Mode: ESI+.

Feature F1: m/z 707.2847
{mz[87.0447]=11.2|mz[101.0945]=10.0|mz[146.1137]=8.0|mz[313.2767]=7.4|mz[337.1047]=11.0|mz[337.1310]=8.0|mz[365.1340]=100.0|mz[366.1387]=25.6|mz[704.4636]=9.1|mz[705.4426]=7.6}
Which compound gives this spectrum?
Small ions: 87.0447 C4H7O2+. Formula: undetermined. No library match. Observed at 9.4 min.

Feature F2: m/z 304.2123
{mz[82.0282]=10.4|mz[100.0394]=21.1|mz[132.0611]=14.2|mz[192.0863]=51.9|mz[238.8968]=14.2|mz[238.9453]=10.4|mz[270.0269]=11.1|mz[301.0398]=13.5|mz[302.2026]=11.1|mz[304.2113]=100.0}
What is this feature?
Small ions: 100.0394 C4H6NO2+, 82.0282 C4H4NO+. Ranked ion formulas (unconfirmed): C15H30NO5+ (score 0.09, explains 30%). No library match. Observed at 5.1 min.

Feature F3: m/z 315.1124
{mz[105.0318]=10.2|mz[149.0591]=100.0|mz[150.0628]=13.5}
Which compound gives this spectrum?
Ranked ion formulas (unconfirmed): C12H19N4O4S+ (score 0.14, explains 91%). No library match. Observed at 3.5 min.

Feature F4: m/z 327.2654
{mz[110.0609]=9.9 "C6H8NO+"|mz[111.1175]=7.8 "C8H15+"|mz[128.0702]=100.0 "C6H10NO2+ loss of C12H25NO"|mz[129.0681]=9.9|mz[145.0956]=17.9|mz[226.2142]=13.3|mz[240.2326]=31.4 "C15H30NO+ loss of C3H5NO2"|mz[241.2324]=7.4|mz[281.0139]=8.2|mz[327.2644]=63.3 "precursor"}
What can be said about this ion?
Composition C18H35N2O3+; not identified further. This scan alone may not settle the call. (p = 0.96). Observed at 5.7 min.

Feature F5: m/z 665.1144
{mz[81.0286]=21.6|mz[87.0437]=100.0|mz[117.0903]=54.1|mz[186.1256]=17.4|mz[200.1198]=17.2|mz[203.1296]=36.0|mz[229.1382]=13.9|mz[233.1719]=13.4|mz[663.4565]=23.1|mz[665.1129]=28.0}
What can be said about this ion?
Small ions: 87.0437 C4H7O2+. Formula: undetermined. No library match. Observed at 10.1 min.

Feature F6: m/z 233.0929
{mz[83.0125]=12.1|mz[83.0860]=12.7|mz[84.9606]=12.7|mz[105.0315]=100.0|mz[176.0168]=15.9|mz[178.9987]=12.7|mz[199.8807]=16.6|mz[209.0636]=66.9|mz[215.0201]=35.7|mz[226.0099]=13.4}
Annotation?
Small ions: 83.0860 C6H11+, 83.0125 C4H3O2+. Formula: undetermined. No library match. Observed at 3.4 min.

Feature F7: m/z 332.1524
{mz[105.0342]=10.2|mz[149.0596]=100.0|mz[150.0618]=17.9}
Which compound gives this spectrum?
Ranked ion formulas (unconfirmed): C15H26NO5S+ (score 0.10, explains 41%). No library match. Observed at 2.6 min.

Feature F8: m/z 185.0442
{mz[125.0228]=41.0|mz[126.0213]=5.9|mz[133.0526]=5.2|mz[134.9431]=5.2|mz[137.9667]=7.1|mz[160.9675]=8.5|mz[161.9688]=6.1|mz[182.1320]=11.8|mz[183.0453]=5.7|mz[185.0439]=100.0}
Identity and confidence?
Ion C8H9O5+, likely [M+H]+ of C8H8O5; structure open. Observed at 2.4 min.

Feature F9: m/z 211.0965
{mz[86.9675]=10.5|mz[105.0330]=35.3 "C7H5O+ benzoyl"|mz[127.0958]=6.2|mz[141.0287]=10.1|mz[149.0594]=100.0 "C9H9O2+ (piece *CCOC(=O)c1ccccc1)"|mz[186.9714]=9.5|mz[197.0039]=9.1|mz[199.0479]=6.9|mz[200.0376]=9.1|mz[207.0528]=6.9}
What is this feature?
Likely 2-(2-Hydroxyethoxy)ethyl benzoate, O=C(OCCOCCO)c1ccccc1 (C11H14O4, [M+H]+). This scan alone may not settle the call. (p = 0.71). Observed at 3.3 min.
Structure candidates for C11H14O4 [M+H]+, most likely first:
- 2-(2-Hydroxyethoxy)ethyl benzoate, O=C(OCCOCCO)c1ccccc1 (71%)
- something else (29%)

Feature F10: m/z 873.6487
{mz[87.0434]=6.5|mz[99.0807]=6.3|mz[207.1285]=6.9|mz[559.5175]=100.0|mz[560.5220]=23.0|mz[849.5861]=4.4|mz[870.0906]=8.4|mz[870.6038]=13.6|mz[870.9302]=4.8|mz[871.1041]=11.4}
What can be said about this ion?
Small ions: 99.0807 C6H11O+, 87.0434 C4H7O2+. Formula: undetermined. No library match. Observed at 10.5 min.

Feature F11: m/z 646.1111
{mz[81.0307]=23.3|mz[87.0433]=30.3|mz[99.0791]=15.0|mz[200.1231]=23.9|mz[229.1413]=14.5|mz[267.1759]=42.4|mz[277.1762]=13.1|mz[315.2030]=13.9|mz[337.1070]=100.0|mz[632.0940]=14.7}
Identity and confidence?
Small ions: 87.0433 C4H7O2+. Formula: undetermined. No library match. Observed at 9.8 min.

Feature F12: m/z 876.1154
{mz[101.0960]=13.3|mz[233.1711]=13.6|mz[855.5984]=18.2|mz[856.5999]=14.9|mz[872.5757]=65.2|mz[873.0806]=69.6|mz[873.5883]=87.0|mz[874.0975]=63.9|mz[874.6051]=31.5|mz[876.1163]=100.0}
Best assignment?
Small ions: 101.0960 C6H13O+. Formula: undetermined. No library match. Observed at 10.0 min.

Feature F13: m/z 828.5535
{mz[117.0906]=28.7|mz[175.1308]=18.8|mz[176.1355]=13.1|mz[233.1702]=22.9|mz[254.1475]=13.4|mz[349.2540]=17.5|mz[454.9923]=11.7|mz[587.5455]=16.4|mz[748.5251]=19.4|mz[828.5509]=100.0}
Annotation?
Formula: undetermined. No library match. Observed at 9.0 min.

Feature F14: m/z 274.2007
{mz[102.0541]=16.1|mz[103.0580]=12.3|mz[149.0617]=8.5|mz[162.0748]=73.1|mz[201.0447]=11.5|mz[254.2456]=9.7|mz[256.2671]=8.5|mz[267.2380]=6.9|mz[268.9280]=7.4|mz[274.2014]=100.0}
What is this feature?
Small ions: 102.0541 C4H8NO2+. Formula: undetermined. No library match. Observed at 3.7 min.

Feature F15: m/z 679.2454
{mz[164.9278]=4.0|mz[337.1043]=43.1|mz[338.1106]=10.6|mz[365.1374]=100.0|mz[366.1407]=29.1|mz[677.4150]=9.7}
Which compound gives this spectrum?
Ion formula probably C35H35N8O5S+. This scan alone may not settle the call. (p = 0.69). Observed at 7.5 min.
Structure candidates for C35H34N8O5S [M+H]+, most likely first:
- [C-]#[N+]C(=Cc1cc2c(s1)-c1ccc(N(C)CCOC(=O)NCc3ccc(COc4nc(N)nc5nc[nH]c45)cc3)cc1C2(C)C)C(=O)OC (19%)
- COC(=O)C(C#N)=Cc1cc2c(s1)-c1ccc(N(C)CCOC(=O)NCc3ccc(COc4nc(N)nc5nc[nH]c45)cc3)cc1C2(C)C (8%)
- something else (73%)

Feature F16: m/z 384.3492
{mz[81.0637]=6.9|mz[84.0886]=7.5|mz[142.9495]=13.1|mz[164.9281]=12.6|mz[170.1549]=7.3|mz[296.2840]=7.7|mz[304.3238]=9.0|mz[321.3241]=13.3|mz[338.3406]=100.0 "C22H44NO+ loss of CH2O2"|mz[339.3465]=31.1}
Best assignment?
[M+H]+ of C23H45NO3; a weak lead is 4-hydroxy-1-octadecylpyrrolidine-2-carboxylic acid, CCCCCCCCCCCCCCCCCCN1CC(O)CC1C(=O)O or something close to it. This scan alone may not settle the call. (p = 0.68). Observed at 7.6 min.
Structure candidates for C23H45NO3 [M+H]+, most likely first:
- 4-hydroxy-1-octadecylpyrrolidine-2-carboxylic acid, CCCCCCCCCCCCCCCCCCN1CC(O)CC1C(=O)O (13%)
- something else (87%)

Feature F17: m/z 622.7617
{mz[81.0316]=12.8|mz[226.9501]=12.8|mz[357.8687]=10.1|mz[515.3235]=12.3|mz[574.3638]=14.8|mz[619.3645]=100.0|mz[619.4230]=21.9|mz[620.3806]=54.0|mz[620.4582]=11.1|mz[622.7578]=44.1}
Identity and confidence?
Formula: undetermined. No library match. Observed at 10.3 min.

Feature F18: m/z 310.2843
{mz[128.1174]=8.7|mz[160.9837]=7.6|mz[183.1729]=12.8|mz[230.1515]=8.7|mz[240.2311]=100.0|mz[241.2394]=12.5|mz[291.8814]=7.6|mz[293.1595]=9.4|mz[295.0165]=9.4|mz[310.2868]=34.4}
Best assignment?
Small ions: 128.1174 C6H14N3+. Ranked ion formulas (unconfirmed): C18H36N3O+ (score 0.24, explains 44%). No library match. Observed at 5.4 min.

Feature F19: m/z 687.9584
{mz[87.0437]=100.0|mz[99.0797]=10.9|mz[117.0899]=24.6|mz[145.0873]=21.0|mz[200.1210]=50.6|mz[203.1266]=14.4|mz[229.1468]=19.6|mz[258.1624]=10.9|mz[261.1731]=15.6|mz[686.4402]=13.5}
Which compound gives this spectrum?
Small ions: 87.0437 C4H7O2+. Formula: undetermined. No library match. Observed at 8.4 min.

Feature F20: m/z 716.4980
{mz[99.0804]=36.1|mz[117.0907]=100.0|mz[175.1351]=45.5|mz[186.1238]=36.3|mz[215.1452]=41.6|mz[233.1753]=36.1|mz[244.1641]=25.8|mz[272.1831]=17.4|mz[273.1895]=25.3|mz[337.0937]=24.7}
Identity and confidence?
Small ions: 99.0804 C6H11O+. Formula: undetermined. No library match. Observed at 8.2 min.

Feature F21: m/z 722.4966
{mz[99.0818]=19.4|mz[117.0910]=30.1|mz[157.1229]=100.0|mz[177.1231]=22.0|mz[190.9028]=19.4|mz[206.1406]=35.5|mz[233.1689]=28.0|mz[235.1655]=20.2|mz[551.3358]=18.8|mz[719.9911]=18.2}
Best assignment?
Small ions: 157.1229 C9H17O2+, 117.0910 C6H13O2+. Formula: undetermined. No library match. Observed at 9.1 min.

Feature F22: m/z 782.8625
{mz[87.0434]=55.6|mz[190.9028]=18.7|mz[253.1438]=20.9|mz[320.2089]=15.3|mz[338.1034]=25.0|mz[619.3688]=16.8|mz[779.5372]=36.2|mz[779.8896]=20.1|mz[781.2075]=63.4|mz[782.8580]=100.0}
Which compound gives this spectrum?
Small ions: 87.0434 C4H7O2+. Formula: undetermined. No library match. Observed at 9.6 min.

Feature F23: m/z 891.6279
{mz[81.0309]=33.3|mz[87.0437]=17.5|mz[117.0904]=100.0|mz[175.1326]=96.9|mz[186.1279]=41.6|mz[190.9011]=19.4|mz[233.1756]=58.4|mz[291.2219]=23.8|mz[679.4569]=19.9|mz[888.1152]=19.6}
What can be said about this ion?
Small ions: 87.0437 C4H7O2+. Formula: undetermined. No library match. Observed at 9.2 min.

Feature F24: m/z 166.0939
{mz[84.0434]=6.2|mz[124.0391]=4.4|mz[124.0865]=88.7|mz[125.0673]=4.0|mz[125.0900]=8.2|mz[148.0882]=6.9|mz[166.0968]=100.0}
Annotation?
Small ions: 124.0865 C6H10N3+, 84.0434 C4H6NO+. Formula: undetermined. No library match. Observed at 8.6 min.

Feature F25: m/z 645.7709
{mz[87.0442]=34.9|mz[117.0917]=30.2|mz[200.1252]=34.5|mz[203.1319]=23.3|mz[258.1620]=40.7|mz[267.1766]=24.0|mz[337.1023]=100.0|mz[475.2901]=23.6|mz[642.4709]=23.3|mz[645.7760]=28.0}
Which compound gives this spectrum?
Small ions: 117.0917 C6H13O2+, 87.0442 C4H7O2+. Formula: undetermined. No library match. Observed at 9.8 min.

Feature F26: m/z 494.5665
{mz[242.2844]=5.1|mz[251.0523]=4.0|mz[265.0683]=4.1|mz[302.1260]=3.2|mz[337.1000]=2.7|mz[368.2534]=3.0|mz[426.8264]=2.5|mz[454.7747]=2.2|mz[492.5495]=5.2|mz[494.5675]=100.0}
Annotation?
Ion formula probably C34H72N+. Observed at 7.4 min.

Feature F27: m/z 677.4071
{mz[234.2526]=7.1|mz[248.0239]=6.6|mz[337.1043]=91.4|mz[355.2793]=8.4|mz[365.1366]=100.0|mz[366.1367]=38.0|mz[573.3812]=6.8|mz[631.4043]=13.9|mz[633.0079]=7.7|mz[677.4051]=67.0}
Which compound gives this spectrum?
Ranked ion formulas (unconfirmed): C32H62NaO13+ (score 0.14, explains 60%). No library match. Observed at 6.1 min.

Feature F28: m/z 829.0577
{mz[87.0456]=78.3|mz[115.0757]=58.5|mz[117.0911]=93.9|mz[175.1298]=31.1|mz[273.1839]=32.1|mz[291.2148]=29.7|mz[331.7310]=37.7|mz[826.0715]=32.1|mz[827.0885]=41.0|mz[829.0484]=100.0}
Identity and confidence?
Small ions: 117.0911 C6H13O2+, 115.0757 C6H11O2+. Formula: undetermined. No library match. Observed at 9.0 min.

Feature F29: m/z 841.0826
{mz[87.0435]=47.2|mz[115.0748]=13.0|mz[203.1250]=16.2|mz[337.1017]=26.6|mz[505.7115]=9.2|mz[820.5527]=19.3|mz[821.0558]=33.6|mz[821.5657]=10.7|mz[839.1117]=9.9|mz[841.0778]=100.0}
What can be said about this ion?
Small ions: 87.0435 C4H7O2+. Formula: undetermined. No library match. Observed at 9.2 min.

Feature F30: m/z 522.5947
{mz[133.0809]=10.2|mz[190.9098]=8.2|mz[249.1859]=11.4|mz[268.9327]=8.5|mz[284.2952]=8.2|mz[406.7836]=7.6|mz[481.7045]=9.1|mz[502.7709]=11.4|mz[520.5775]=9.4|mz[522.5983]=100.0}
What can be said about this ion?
Ion formula probably C36H76N+. This scan alone may not settle the call. Observed at 8.2 min.

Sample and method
MS platform: maXis
Run type: blank
Title: Danone fermentation study
Repository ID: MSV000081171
